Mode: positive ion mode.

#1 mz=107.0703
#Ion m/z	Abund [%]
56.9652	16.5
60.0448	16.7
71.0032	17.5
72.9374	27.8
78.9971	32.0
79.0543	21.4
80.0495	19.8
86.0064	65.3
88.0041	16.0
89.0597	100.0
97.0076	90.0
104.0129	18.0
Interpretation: Ion C4H11O3+, likely [M+H]+ of C4H10O3; structure open. Some main peaks are unassigned, so the spectrum may be mixed. Elutes at 19 s.

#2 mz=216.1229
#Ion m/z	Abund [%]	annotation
59.0496	14.7	C3H7O+
70.0654	10.5	C4H8N+
80.9480	16.3
84.9597	9.6
90.9765	7.2
101.0597	100.0	C5H9O2+
114.0551	10.1	C5H8NO2+
170.1175	17.2	C9H16NO2+ (CH2O2 lost)
174.9917	7.9
176.9719	14.6
184.0971	21.8	C9H14NO3+ (CH4O lost)
192.9778	12.6
194.9735	10.5
216.1230	74.8	C10H18NO4+ (precursor)
Interpretation: [M+H]+ of C10H17NO4; best candidate, uncertain: 1-(4-methoxy-4-oxobutyl)pyrrolidine-2-carboxylic acid, COC(=O)CCCN1CCCC1C(=O)O. Class: Carboxylic acids and derivatives. Confidence 0.61. Elutes at 23 s.
Structure candidates for C10H17NO4 [M+H]+, most likely first: 1-(4-methoxy-4-oxobutyl)pyrrolidine-2-carboxylic acid, COC(=O)CCCN1CCCC1C(=O)O 0.61; not listed 0.39

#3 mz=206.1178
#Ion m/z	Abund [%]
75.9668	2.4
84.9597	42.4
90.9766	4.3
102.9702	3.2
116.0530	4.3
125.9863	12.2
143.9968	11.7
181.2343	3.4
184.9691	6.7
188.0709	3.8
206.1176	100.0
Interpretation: Tentative composition C12H16NO2+. Another ion of the same compound would help confirm this. Elutes at 23 s.

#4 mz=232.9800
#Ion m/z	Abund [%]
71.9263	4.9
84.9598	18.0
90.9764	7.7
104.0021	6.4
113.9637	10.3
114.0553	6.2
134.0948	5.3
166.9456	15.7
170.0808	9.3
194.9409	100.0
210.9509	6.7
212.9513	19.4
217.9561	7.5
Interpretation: Reads as inorganic or metal-containing ion. Confidence 0.80. Elutes at 25 s.

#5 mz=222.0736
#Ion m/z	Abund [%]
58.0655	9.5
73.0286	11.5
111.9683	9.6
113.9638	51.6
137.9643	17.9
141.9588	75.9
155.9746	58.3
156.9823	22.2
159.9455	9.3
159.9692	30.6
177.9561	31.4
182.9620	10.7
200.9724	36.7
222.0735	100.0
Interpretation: Reads as inorganic or metal-containing ion. Confidence 0.80. Elutes at 40 s.

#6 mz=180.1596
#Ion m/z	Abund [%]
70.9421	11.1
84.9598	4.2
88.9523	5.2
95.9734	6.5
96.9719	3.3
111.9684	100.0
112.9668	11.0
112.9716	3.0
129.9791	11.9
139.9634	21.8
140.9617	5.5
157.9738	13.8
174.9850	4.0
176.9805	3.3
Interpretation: Reads as inorganic or metal-containing ion. Confidence 0.80. Elutes at 51 s.

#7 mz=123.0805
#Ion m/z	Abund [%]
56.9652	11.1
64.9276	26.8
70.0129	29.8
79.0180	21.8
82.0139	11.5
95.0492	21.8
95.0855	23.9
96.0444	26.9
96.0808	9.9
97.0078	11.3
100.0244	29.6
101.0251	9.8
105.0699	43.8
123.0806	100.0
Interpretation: Composition C8H11O+; not identified further. Elutes at 60 s.

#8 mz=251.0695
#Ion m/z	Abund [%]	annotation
91.8911	4.4
95.9925	3.9
102.1261	3.9
107.0604	11.5	C6H7N2+
187.0981	5.5	C10H11N4+ (CHClO lost)
197.0825	5.4	C11H9N4+ (H3ClO lost)
210.9512	5.8
216.1004	9.5	C11H12N4O+•
251.0694	100.0	C11H12ClN4O+ (precursor)
Interpretation: Tentative composition C11H12ClN4O+. Confidence 0.69. Elutes at 69 s.
Structure candidates for C11H11ClN4O [M+H]+, most likely first: Cc1cc(C)nc(-n2nc(C)c(C=O)c2Cl)n1 0.14; not listed 0.86

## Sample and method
MS platform: Q Exactive
Study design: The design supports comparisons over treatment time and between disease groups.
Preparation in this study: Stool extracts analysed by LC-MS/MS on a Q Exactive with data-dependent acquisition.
Run type: pooled QC
Dataset: Untargeted Metabolomics Samples UCSD
Tags: untargeted metabolomics, LCMS
Accession: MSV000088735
